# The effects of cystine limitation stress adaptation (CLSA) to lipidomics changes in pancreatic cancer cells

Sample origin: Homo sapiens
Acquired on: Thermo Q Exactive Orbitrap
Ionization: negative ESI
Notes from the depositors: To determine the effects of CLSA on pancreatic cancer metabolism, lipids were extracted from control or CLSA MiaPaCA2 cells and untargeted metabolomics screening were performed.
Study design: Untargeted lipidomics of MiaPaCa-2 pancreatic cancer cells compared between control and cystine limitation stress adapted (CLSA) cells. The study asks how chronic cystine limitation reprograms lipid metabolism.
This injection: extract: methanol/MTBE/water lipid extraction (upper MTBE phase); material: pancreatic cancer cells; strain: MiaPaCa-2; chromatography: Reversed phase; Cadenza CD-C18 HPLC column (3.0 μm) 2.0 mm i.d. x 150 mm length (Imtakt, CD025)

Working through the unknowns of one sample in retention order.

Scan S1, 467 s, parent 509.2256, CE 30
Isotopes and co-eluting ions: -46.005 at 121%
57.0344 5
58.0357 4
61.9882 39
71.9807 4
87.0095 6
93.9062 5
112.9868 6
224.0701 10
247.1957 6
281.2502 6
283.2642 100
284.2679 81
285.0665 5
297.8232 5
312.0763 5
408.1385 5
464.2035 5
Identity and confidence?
By mass alone: 87.0095 C3H3O3-, 57.0344 C3H5O-.

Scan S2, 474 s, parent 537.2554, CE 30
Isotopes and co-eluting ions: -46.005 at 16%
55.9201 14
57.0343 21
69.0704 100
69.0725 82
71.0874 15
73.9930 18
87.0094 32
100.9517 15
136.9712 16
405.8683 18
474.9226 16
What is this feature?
By mass alone: 87.0094 C3H3O3-, 69.0704 C5H9-, 57.0343 C3H5O-.

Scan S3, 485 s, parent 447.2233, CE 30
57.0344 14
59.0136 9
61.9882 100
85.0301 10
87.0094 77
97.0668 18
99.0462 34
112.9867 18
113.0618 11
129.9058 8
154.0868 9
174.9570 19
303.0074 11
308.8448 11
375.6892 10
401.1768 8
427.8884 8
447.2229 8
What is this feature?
By mass alone: 87.0094 C3H3O3-, 85.0301 C4H5O2-, 59.0136 C2H3O2-, 57.0344 C3H5O-. The spectrum may be mixed.

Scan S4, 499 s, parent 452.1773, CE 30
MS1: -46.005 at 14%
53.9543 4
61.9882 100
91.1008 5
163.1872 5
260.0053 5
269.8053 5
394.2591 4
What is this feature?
Formula candidates: C18H30NO12-, score 0.57.

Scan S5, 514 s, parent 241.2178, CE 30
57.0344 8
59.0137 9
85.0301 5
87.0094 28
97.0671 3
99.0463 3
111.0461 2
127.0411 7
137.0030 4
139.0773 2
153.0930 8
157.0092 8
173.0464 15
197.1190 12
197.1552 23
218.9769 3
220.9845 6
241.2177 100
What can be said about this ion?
Tentative composition C15H29O2-. The spectrum may be mixed.

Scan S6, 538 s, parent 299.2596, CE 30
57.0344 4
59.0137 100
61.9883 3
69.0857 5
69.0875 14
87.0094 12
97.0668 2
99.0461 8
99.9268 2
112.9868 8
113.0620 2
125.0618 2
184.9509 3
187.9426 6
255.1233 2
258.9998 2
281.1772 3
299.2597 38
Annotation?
Formula candidates: C18H35O3-, score 0.72. Under C18H35O3-: assigned ions: 99.0461 C5H7O2-, 87.0094 C3H3O3-, 59.0137 C2H3O2-, 57.0344 C3H5O-. The spectrum may be mixed.

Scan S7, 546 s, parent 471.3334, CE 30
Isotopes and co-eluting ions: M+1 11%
57.0343 4
61.9883 7
68.9958 6
83.0508 6 C5H7O-
87.0095 4 C3H3O3-
93.0355 4
95.0512 5 C6H7O-
97.0669 100 C6H9O-
112.9866 15
127.0411 3
141.0568 6 C7H9O3-
159.0672 59 C7H11O4-
215.0929 18 C10H15O5-
233.1037 32 C10H17O6-
255.2332 89 C16H31O2-
371.6733 3
403.1972 3
Best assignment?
Tentative composition C26H47O7-.

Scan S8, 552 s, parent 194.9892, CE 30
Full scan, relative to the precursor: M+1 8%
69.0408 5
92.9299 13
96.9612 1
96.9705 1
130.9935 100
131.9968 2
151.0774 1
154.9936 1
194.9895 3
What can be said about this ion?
Formula candidates: C5H8O4PS-, score 0.11.

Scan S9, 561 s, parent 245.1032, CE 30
57.0344 5 C3H5O-
59.0137 25 C2H3O2-
70.9707 4
71.0139 5 C3H3O2-
87.0094 84 C3H3O3-
97.0668 5 C6H9O-
99.0462 5 C5H7O2-
115.9217 9
129.0569 9
143.0722 13 C7H11O3-
180.9902 100
183.1033 15 C10H15O3- (loss of CH2O3)
185.0826 28 C9H13O4- (loss of C2H4O2)
201.0769 4 C9H13O5- (loss of C2H4O)
201.1135 4 C10H17O4- (loss of CO2)
204.9902 13
224.9966 4
245.1032 34 C11H17O6- (precursor)
Best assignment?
Ion formula C11H17O6-; adduct and structure open. Estimated probability 1.00. The spectrum may be mixed.

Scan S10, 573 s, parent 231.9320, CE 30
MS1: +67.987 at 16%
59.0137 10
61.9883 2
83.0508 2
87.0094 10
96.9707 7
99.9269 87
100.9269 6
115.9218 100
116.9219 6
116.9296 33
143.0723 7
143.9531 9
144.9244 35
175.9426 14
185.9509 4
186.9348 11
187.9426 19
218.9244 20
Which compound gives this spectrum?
Likely inorganic or metal-containing ion. Estimated probability 0.80.

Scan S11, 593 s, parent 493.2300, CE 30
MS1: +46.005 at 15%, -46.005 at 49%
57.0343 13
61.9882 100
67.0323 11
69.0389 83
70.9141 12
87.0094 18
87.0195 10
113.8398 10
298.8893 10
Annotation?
By mass alone: 87.0094 C3H3O3-, 57.0343 C3H5O-.

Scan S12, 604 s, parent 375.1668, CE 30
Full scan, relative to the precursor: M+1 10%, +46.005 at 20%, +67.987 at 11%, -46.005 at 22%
57.0344 18 C3H5O-
59.0137 27 C2H3O2-
61.9882 29
87.0094 100 C3H3O3-
97.0304 17 C5H5O2-
97.0669 23 C6H9O-
102.9580 17
112.9867 27
113.0618 16 C6H9O2-
130.9200 17
157.0930 18
240.2380 17
277.0620 16
329.1610 40 C16H25O7- (loss of CH2O2)
Which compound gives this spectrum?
Tentative composition C17H27O9-. This scan alone may not settle the call. Estimated probability 0.73.

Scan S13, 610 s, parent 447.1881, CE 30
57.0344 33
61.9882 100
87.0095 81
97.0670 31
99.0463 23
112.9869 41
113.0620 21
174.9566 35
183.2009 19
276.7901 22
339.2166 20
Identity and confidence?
By mass alone: 87.0095 C3H3O3-, 57.0344 C3H5O-. The spectrum may be mixed.

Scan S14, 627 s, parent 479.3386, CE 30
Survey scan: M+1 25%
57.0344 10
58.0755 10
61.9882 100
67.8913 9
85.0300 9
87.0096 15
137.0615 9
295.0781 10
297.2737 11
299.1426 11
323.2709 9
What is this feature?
By mass alone: 137.0615 C8H9O2-, 85.0300 C4H5O2-, 57.0344 C3H5O-.

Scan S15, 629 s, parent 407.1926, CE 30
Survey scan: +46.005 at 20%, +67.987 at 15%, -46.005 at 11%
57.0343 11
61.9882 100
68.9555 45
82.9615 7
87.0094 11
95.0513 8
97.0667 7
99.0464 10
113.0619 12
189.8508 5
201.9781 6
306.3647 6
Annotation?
By mass alone: 87.0094 C3H3O3-, 57.0343 C3H5O-.

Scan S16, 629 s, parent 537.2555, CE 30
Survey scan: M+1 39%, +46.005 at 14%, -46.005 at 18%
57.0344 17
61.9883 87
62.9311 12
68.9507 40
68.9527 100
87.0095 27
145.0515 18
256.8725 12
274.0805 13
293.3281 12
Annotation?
By mass alone: 87.0095 C3H3O3-, 57.0344 C3H5O-.

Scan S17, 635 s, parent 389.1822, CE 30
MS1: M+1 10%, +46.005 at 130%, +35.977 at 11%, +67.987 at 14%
57.0344 39 C3H5O-
59.0136 34 C2H3O2-
61.9883 83
69.0760 52
69.0779 12
71.0139 11 C3H3O2-
85.0299 12 C4H5O2-
87.0094 100 C3H3O3-
95.0511 13 C6H7O-
97.0669 29 C6H9O-
99.0463 26
113.0618 26 C6H9O2-
127.0410 11 C6H7O3-
145.0515 25 C6H9O4-
156.1688 6
259.1180 10 C12H19O6-
350.0815 7
389.1815 13 C18H29O9- (precursor)
What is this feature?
Tentative composition C18H29O9-. Estimated probability 0.84.

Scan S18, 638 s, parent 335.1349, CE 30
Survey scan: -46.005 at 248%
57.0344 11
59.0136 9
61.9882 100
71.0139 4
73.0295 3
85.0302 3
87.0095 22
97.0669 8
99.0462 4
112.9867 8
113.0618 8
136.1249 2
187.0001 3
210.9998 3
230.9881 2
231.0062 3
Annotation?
Tentative composition C14H23O9-. Another ion of the same compound would help confirm this. Much of the strong signal is not assigned to this ion.

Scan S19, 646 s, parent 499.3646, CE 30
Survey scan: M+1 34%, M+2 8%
61.9882 7
87.0095 1
97.0671 3
125.0982 100 C8H13O-
126.1017 1
169.0881 4
187.0984 57 C9H15O4-
188.1021 1
243.1241 15 C12H19O5-
255.2332 79 C16H31O2-
256.2368 4
261.1344 25 C12H21O6-
Annotation?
Tentative composition C28H51O7-.

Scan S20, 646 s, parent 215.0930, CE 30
57.0344 12 C3H5O-
59.0137 40 C2H3O2-
71.0140 9 C3H3O2-
73.0297 10 C3H5O2-
83.0507 8 C5H7O-
87.0094 22 C3H3O3-
111.0462 13 C6H7O2-
111.0826 11 C7H11O-
113.0619 6
125.0982 19 C8H13O- (loss of C2H2O4)
127.0411 12 C6H7O3- (loss of C4H8O2)
127.0774 9 C7H11O2- (loss of C3H4O3)
153.0930 15 C9H13O2- (loss of CH2O3)
153.1295 12
171.0671 6 C8H11O4- (loss of C2H4O)
171.1035 78 C9H15O3- (loss of CO2)
197.1191 15
215.0929 100 C10H15O5- (precursor)
Annotation?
Tentative composition C10H15O5-. Estimated probability 0.84. The spectrum may be mixed.

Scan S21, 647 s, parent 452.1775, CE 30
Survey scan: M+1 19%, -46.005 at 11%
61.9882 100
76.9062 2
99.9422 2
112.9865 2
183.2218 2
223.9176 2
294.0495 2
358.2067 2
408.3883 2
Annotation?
Formula candidates: C18H30NO12-, score 0.85.

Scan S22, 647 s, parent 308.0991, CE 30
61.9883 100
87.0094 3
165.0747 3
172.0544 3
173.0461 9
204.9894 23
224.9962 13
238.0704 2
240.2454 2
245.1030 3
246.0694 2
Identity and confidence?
Formula candidates: C11H18NO9-, score 0.77; C12H22NO4S2-, score 0.09.

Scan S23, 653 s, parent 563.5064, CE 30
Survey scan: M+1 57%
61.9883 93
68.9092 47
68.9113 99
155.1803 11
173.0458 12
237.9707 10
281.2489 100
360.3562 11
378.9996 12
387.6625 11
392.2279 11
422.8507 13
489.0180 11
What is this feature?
Possibly a dimer of the ion at 281.2489. By mass alone: 173.0458 C7H9O5-, 155.1803 C11H23-.

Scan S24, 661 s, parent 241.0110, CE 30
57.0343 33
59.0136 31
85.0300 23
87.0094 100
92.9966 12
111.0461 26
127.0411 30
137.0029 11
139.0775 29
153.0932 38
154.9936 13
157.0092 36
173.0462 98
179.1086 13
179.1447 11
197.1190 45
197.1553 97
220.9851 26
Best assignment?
By mass alone: 87.0094 C3H3O3-, 85.0300 C4H5O2-, 59.0136 C2H3O2-, 57.0343 C3H5O-. The spectrum may be mixed.

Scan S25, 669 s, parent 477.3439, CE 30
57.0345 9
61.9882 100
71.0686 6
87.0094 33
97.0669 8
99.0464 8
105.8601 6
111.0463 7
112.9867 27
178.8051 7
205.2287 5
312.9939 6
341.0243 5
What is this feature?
By mass alone: 87.0094 C3H3O3-, 57.0345 C3H5O-. The spectrum may be mixed.
